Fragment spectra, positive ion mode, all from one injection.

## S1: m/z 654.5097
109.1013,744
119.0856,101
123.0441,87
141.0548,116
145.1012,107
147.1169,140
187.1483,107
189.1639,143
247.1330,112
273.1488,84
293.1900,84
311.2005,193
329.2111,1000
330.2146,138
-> Ion C41H68NO5+, likely [M+NH4]+ of C41H64O5; structure open. Estimated probability 0.81. RT 10.1 min.
Peak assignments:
m/z 109.1013 C8H13+
m/z 119.0856 C9H11+
m/z 123.0441 C7H7O2+
m/z 141.0548 C7H9O3+
m/z 145.1012 C11H13+
m/z 147.1169 C11H15+
m/z 187.1483 C14H19+
m/z 189.1639 C14H21+
m/z 247.1330 C15H19O3+
m/z 273.1488 C17H21O3+
m/z 293.1900 C21H25O+
m/z 311.2005 C21H27O2+
m/z 329.2111 C21H29O3+

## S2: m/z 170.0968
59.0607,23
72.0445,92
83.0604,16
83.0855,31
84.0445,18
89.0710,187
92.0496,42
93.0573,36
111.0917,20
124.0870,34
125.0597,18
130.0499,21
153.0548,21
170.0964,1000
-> Best ion formula, uncertain: C12H12N+. This scan alone may not settle the call. RT 10.2 min.

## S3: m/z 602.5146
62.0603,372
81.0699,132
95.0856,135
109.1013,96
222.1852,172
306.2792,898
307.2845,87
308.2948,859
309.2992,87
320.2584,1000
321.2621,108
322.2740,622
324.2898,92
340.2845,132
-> Best ion formula, uncertain: C38H68NO4+. This scan alone may not settle the call. Estimated probability 0.81. RT 10.1 min.
Peak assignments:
m/z 62.0603 C2H8NO+
m/z 81.0699 C6H9+
m/z 95.0856 C7H11+
m/z 109.1013 C8H13+
m/z 222.1852 C14H24NO+
m/z 306.2792 C20H36NO+
m/z 308.2948 C20H38NO+
m/z 320.2584 C20H34NO2+
m/z 322.2740 C20H36NO2+
m/z 324.2898 C20H38NO2+
m/z 340.2845 C20H38NO3+

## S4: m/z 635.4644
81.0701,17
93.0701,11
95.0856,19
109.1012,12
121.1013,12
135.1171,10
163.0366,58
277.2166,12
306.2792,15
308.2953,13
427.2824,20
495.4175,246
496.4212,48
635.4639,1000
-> Best ion formula, uncertain: C39H64NaO5+. This ion alone may not settle the call. Estimated probability 0.54. RT 10.1 min.
Peak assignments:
m/z 81.0701 C6H9+
m/z 93.0701 C7H9+
m/z 95.0856 C7H11+
m/z 109.1012 C8H13+
m/z 135.1171 C10H15+
m/z 163.0366 C7H8NaO3+
m/z 277.2166 C18H29O2+
m/z 427.2824 C25H40NaO4+
m/z 495.4175 C32H56NaO2+
m/z 635.4639 C39H64NaO5+ (precursor)

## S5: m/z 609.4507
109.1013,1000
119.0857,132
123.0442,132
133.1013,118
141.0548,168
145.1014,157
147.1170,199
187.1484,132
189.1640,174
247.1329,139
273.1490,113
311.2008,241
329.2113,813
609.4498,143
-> Best ion formula, uncertain: C37H62NaO5+. This ion alone may not settle the call. Estimated probability 0.75. RT 10.2 min.
Peak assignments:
m/z 109.1013 C8H13+
m/z 119.0857 C9H11+
m/z 123.0442 C7H7O2+
m/z 133.1013 C10H13+
m/z 141.0548 C7H9O3+
m/z 145.1014 C11H13+
m/z 147.1170 C11H15+
m/z 187.1484 C14H19+
m/z 189.1640 C14H21+
m/z 247.1329 C15H19O3+
m/z 273.1490 C17H21O3+
m/z 311.2008 C21H27O2+
m/z 329.2113 C21H29O3+
m/z 609.4498 C37H62NaO5+ (precursor)

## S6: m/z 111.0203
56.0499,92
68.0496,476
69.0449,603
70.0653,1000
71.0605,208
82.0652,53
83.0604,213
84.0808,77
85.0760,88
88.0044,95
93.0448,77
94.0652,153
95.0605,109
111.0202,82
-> Unassigned. RT 10.2 min.

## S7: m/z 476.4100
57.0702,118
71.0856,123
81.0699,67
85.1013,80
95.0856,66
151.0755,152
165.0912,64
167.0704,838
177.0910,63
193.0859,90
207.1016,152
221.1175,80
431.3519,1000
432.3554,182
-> Best ion formula, uncertain: C30H54NO3+. This spectrum alone may not be enough to confirm it. Estimated probability 0.52. RT 10.1 min.
Peak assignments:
m/z 57.0702 C4H9+
m/z 71.0856 C5H11+
m/z 81.0699 C6H9+
m/z 85.1013 C6H13+
m/z 95.0856 C7H11+
m/z 151.0755 C9H11O2+
m/z 165.0912 C10H13O2+
m/z 167.0704 C9H11O3+
m/z 177.0910 C11H13O2+
m/z 193.0859 C11H13O3+
m/z 207.1016 C12H15O3+
m/z 221.1175 C13H17O3+
m/z 431.3519 C28H47O3+ (loss of C2H7N)

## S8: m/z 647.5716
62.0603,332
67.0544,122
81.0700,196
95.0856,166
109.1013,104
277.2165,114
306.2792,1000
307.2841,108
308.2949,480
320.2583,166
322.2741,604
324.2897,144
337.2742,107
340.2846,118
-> Best ion formula, uncertain: C40H75N2O4+. This ion alone may not settle the call. Estimated probability 0.75. RT 10.1 min.
Peak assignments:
m/z 62.0603 C2H8NO+
m/z 67.0544 C5H7+
m/z 81.0700 C6H9+
m/z 95.0856 C7H11+
m/z 109.1013 C8H13+
m/z 277.2165 C18H29O2+
m/z 306.2792 C20H36NO+
m/z 308.2949 C20H38NO+
m/z 320.2583 C20H34NO2+
m/z 322.2741 C20H36NO2+
m/z 324.2897 C20H38NO2+
m/z 337.2742 C21H37O3+
m/z 340.2846 C20H38NO3+

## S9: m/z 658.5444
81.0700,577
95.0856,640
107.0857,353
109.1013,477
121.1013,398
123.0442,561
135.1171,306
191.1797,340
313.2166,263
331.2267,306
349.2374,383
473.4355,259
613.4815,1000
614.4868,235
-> Low-mass fragments fit 135.1171 C10H15+, 123.0442 C7H7O2+, 109.1013 C8H13+, 107.0857 C8H11+, 95.0856 C7H11+, 81.0700 C6H9+. RT 10.2 min.

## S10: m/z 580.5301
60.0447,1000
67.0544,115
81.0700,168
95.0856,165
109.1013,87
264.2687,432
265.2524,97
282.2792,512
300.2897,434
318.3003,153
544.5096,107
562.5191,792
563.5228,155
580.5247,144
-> Tentatively the lipid Cer 36:2;O3 (C36H69NO4, [M+H]+). Estimated probability 0.51. RT 10.1 min.
Peak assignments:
m/z 60.0447 C2H6NO+
m/z 67.0544 C5H7+
m/z 81.0700 C6H9+
m/z 95.0856 C7H11+
m/z 109.1013 C8H13+
m/z 264.2687 C18H34N+
m/z 265.2524 C18H33O+
m/z 282.2792 C18H36NO+
m/z 300.2897 C18H38NO2+
m/z 318.3003 C18H40NO3+
m/z 544.5096 C36H66NO2+ (loss of 2 H2O)
m/z 562.5191 C36H68NO3+ (loss of H2O)
m/z 580.5247 C36H70NO4+ (precursor)

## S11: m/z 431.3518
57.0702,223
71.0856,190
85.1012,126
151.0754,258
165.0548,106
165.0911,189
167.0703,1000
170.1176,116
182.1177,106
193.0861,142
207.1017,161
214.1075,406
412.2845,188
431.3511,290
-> Ion C28H47O3+, likely [M+H]+ of C28H46O3; structure open. Estimated probability 0.73. RT 10.1 min.
Peak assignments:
m/z 57.0702 C4H9+
m/z 71.0856 C5H11+
m/z 85.1012 C6H13+
m/z 151.0754 C9H11O2+
m/z 165.0548 C9H9O3+
m/z 165.0911 C10H13O2+
m/z 167.0703 C9H11O3+
m/z 193.0861 C11H13O3+
m/z 207.1017 C12H15O3+
m/z 431.3511 C28H47O3+ (precursor)
Structure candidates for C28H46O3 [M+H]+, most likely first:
0.25 CC(=CCC1=C(O)C(C)=C(C)C(=O)C1=O)CCCC(C)CCCC(C)CCCC(C)C
0.19 CC1=C(C)C2=C(CCC(C)(CCCC(C)CCCC(C)CCCC(C)C)O2)C(=O)C1=O
0.03 2-hexadecyl-2,7,8-trimethyl-3,4-dihydrochromene-5,6-dione, CCCCCCCCCCCCCCCCC1(C)CCC2=C(O1)C(C)=C(C)C(=O)C2=O
0.53 not listed

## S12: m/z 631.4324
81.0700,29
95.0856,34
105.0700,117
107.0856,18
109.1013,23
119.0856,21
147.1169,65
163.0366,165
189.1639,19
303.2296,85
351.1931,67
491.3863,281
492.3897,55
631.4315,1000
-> Ion C39H60NaO5+, likely [M+Na]+ of C39H60O5; structure open. Estimated probability 0.77. RT 10.1 min.
Peak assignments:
m/z 81.0700 C6H9+
m/z 95.0856 C7H11+
m/z 105.0700 C8H9+
m/z 107.0856 C8H11+
m/z 109.1013 C8H13+
m/z 119.0856 C9H11+
m/z 147.1169 C11H15+
m/z 163.0366 C7H8NaO3+
m/z 189.1639 C14H21+
m/z 303.2296 C18H32NaO2+
m/z 351.1931 C21H28NaO3+
m/z 491.3863 C32H52NaO2+
m/z 631.4315 C39H60NaO5+ (precursor)

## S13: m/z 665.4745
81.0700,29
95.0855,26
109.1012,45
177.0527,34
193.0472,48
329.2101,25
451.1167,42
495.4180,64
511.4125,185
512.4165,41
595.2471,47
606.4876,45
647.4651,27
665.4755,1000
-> Best ion formula, uncertain: C40H66NaO6+. This ion alone may not settle the call. Estimated probability 0.81. RT 10.2 min.
Peak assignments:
m/z 81.0700 C6H9+
m/z 95.0855 C7H11+
m/z 109.1012 C8H13+
m/z 177.0527 C8H10NaO3+
m/z 193.0472 C8H10NaO4+
m/z 495.4180 C32H56NaO2+
m/z 511.4125 C32H56NaO3+
m/z 647.4651 C40H64NaO5+ (loss of H2O)
m/z 665.4755 C40H66NaO6+ (precursor)

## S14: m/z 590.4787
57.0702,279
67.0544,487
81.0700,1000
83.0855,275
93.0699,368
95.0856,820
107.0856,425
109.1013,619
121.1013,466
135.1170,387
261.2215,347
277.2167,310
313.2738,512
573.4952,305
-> Best ion formula, uncertain: C36H64NO5+. RT 10.1 min.
Peak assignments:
m/z 57.0702 C4H9+
m/z 67.0544 C5H7+
m/z 81.0700 C6H9+
m/z 83.0855 C6H11+
m/z 93.0699 C7H9+
m/z 95.0856 C7H11+
m/z 107.0856 C8H11+
m/z 109.1013 C8H13+
m/z 135.1170 C10H15+
m/z 261.2215 C18H29O+
m/z 277.2167 C18H29O2+
m/z 313.2738 C19H37O3+

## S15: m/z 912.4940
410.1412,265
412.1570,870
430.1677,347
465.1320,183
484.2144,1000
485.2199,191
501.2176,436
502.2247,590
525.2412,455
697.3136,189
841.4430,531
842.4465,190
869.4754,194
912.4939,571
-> Best ion formula, uncertain: C46H74NO17+. This ion alone may not settle the call. Estimated probability 0.63. RT 10.1 min.
Peak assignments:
m/z 410.1412 C16H26O12+•
m/z 501.2176 C20H37O14+
m/z 525.2412 C22H39NO13+•
m/z 697.3136 C30H51NO17+•
m/z 869.4754 C44H71NO16+•
m/z 912.4939 C46H74NO17+ (precursor)

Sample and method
Sample origin: Alternaria
MS platform: Q Exactive
Time: 3 weeks
Method: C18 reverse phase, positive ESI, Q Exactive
Material: fungal culture extract
Extract: ethyl acetate
Dataset: Chemical and Genetic Fungal Diversity
Repository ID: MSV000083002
